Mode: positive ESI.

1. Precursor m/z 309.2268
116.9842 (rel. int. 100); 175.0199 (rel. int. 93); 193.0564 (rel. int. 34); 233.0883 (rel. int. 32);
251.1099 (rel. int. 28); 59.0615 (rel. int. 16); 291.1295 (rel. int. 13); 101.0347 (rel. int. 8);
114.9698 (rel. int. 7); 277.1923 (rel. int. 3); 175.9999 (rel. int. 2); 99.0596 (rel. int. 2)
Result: Composition C15H33O6+; not identified further. A better scan would help confirm this. Some main peaks are unassigned, so the spectrum may be mixed. RT 3.0 min.

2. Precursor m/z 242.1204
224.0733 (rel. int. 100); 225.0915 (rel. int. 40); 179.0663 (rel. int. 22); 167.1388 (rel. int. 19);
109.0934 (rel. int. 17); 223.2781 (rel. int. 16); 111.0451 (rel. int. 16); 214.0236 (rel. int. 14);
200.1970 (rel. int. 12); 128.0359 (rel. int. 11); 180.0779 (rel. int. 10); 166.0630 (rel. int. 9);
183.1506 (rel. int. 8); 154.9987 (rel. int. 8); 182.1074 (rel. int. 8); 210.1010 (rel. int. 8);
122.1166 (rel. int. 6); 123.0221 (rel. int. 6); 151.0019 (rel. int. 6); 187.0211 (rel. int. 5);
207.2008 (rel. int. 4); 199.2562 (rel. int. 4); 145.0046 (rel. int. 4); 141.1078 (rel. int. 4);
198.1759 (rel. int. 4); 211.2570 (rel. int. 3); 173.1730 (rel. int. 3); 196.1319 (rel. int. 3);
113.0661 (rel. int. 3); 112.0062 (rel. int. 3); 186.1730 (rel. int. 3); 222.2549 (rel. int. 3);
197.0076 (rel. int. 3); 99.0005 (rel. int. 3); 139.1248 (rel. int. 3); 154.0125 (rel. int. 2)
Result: Tentative composition C12H20NO2S+. A better scan would help confirm this. Some main peaks are unassigned, so the spectrum may be mixed. RT 3.0 min.

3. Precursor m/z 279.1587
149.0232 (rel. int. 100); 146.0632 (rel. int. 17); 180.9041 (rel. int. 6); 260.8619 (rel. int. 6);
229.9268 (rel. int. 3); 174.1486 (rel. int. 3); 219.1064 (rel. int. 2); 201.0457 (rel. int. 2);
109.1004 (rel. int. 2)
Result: C16H23O4+; most likely C16H22O4 as [M+H]+. No structure assigned. Class: Benzene and substituted derivatives. RT 3.0 min.
Annotated peaks: 149.0232: C8H5O3+ loss of C8H18O
Structure candidates for C16H22O4 [M+H]+, most likely first: Dibutyl phthalate, CCCCOC(=O)c1ccccc1C(=O)OCCCC: 30%; MEHP, CCCCC(CC)COC(=O)c1ccccc1C(=O)O: 11%; Diisobutyl phthalate, CC(C)COC(=O)c1ccccc1C(=O)OCC(C)C: 10%; Octyl hydrogen phthalate, CCCCCCCCOC(=O)c1ccccc1C(=O)O: 6%; something else: 43%

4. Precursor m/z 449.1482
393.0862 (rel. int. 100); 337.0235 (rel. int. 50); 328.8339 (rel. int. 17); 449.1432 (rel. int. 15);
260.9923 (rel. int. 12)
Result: Tentative formulas, best first: C20H25N4O6S+ 0.42. Mass differences fit C4H8 to 393.0862. RT 3.1 min.

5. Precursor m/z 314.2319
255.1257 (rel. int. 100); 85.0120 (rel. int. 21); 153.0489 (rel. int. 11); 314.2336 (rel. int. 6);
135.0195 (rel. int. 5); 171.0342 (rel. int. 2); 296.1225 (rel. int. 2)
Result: Tentative composition C17H32NO4+. A better scan would help confirm this. Some main peaks are unassigned, so the spectrum may be mixed. RT 3.1 min.

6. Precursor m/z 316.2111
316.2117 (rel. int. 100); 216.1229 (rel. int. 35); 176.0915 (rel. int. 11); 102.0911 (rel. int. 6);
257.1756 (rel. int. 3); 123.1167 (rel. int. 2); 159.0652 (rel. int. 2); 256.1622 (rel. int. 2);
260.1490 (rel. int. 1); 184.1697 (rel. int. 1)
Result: C16H30NO5+; most likely C16H29NO5 as [M+H]+. No structure assigned. RT 3.1 min.
Annotated peaks: 316.2117: C16H30NO5+ (precursor); 257.1756: C14H25O4+ loss of C2H5NO; 216.1229: C10H18NO4+ loss of C6H12O; 176.0915: C7H14NO4+ loss of C9H16O; 159.0652: C7H11O4+ loss of C9H19NO; 123.1167: C9H15+ loss of C7H15NO5; 102.0911: C5H12NO+
Structure candidates for C16H29NO5 [M+H]+, most likely first: COC(=O)CCC(=O)OCCN1C(C)(C)CC(O)CC1(C)C: 37%; C=C(CC(=O)OC)OOCCN1C(C)(C)CC(O)CC1(C)C: 17%; something else: 46%

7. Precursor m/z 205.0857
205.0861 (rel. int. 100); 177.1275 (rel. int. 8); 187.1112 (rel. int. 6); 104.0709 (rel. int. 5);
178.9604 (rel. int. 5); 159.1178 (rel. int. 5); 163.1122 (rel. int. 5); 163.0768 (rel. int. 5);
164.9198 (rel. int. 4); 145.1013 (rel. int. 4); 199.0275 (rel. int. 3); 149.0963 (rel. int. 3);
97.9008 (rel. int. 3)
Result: Tentative composition C12H13O3+. A better scan would help confirm this. RT 3.1 min.

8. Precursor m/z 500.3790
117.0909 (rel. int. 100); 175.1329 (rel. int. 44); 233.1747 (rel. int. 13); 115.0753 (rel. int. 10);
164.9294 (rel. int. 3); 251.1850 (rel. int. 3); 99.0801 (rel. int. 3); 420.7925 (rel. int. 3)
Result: Likely PPG (8), CC(O)COC(C)COC(C)COC(C)COC(C)COC(C)COC(C)COC(C)CO (C24H50O9, [M+NH4]+). Class: Organooxygen compounds. RT 3.3 min.
Annotated peaks: 233.1747: C12H25O4+; 175.1329: C9H19O3+; 117.0909: C6H13O2+; 115.0753: C6H11O2+
Structure candidates for C24H50O9 [M+NH4]+, most likely first: PPG (8), CC(O)COC(C)COC(C)COC(C)COC(C)COC(C)COC(C)COC(C)CO: 77%; OCCCOCCCOCCCOCCCOCCCOCCCOCCCOCCCO: 5%; CC(O)COC(C)COC(C)COC(C)COCC(C)OCC(C)OCC(C)OCC(C)O: 4%; something else: 14%

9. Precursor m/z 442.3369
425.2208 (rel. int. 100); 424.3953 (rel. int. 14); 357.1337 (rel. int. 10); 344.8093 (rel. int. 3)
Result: Tentative composition C21H48NO8+. A better scan would help confirm this. Some main peaks are unassigned, so the spectrum may be mixed. RT 3.4 min.

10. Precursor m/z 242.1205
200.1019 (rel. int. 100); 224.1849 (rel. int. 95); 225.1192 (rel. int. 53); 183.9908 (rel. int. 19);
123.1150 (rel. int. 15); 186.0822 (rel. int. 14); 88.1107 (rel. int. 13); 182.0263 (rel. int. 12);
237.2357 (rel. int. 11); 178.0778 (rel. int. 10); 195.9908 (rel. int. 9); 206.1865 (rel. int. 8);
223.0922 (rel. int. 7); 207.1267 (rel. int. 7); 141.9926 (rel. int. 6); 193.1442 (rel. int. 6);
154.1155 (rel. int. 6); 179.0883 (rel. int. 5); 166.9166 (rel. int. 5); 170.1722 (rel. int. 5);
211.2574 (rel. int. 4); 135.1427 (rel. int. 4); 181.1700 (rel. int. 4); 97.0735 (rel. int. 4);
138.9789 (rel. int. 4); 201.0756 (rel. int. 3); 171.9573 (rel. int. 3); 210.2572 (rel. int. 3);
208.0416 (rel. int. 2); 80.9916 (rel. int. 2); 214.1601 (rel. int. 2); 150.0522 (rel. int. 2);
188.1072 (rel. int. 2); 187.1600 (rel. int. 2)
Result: Tentative composition C12H20NO2S+. A better scan would help confirm this. Some main peaks are unassigned, so the spectrum may be mixed. RT 3.4 min.

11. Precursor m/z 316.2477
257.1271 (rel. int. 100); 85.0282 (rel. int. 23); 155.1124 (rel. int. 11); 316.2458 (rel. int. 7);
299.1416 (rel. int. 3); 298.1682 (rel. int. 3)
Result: Composition C17H34NO4+; not identified further. A better scan would help confirm this. Some main peaks are unassigned, so the spectrum may be mixed. RT 3.5 min.

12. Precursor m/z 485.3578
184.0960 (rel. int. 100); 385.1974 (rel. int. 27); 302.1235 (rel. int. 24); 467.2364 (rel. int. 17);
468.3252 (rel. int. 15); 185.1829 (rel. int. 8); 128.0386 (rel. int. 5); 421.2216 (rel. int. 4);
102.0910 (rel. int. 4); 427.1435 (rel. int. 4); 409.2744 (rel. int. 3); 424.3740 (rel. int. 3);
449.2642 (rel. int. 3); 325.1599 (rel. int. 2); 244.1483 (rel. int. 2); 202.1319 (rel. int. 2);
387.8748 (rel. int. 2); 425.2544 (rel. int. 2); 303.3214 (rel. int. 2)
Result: C26H49N2O6+; most likely C26H48N2O6 as [M+H]+. No structure assigned. A better scan would help confirm this. RT 3.6 min.
Annotated peaks: 184.0960: C9H14NO3+
Structure candidates for C26H48N2O6 [M+H]+, most likely first: CC1(C)CC(OC(=O)CCC(=O)OC2CC(C)(C)N(CCO)C(C)(C)C2)CC(C)(C)N1CCO: 40%; CCON1C(C)(C)CC(OC(=O)CCC(=O)OC2CC(C)(C)N(OCC)C(C)(C)C2)CC1(C)C: 4%; something else: 56%

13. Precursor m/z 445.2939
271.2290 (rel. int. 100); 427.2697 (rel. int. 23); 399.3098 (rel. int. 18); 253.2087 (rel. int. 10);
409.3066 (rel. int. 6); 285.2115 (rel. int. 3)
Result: Composition C27H41O5+; not identified further. A better scan would help confirm this. RT 3.6 min.

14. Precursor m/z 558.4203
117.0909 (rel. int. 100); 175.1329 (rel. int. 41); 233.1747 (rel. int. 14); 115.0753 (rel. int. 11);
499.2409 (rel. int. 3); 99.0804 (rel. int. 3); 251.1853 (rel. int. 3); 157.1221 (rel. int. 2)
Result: [M+NH4]+ of C27H56O10; best candidate, uncertain: PPG (9), CC(O)COC(C)COC(C)COC(C)COC(C)COC(C)COC(C)COC(C)COC(C)CO. Class: Organooxygen compounds. RT 3.6 min.
Annotated peaks: 233.1747: C12H25O4+; 175.1329: C9H19O3+; 117.0909: C6H13O2+; 115.0753: C6H11O2+
Structure candidates for C27H56O10 [M+NH4]+, most likely first: PPG (9), CC(O)COC(C)COC(C)COC(C)COC(C)COC(C)COC(C)COC(C)COC(C)CO: 67%; something else: 33%

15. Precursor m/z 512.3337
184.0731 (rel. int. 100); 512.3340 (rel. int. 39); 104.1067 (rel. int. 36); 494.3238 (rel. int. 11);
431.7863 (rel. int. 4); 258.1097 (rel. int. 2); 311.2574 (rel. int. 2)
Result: Tentatively the lipid LPC 16:0;O (C24H50NO8P, [M+H]+). RT 3.6 min.
Annotated peaks: 512.3340: C24H51NO8P+ (precursor); 494.3238: C24H49NO7P+ loss of H2O; 184.0731: C5H15NO4P+; 104.1067: C5H14NO+

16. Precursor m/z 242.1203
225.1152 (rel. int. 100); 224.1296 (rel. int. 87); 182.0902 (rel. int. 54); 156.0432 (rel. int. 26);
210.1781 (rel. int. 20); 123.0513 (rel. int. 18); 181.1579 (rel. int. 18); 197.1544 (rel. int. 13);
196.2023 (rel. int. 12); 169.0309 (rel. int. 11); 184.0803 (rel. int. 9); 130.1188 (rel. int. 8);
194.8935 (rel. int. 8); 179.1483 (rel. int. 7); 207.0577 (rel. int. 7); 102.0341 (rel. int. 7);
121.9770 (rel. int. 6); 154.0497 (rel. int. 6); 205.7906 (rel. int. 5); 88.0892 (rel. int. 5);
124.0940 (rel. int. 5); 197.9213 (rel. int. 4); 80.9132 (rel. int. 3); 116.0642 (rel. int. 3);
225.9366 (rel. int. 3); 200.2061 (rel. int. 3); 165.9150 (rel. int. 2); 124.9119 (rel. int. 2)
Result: Tentative composition C12H20NO2S+. A better scan would help confirm this. Some main peaks are unassigned, so the spectrum may be mixed. RT 3.7 min.

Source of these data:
Source: Homo sapiens
Acquired on: LTQ Velos ETD
Sample: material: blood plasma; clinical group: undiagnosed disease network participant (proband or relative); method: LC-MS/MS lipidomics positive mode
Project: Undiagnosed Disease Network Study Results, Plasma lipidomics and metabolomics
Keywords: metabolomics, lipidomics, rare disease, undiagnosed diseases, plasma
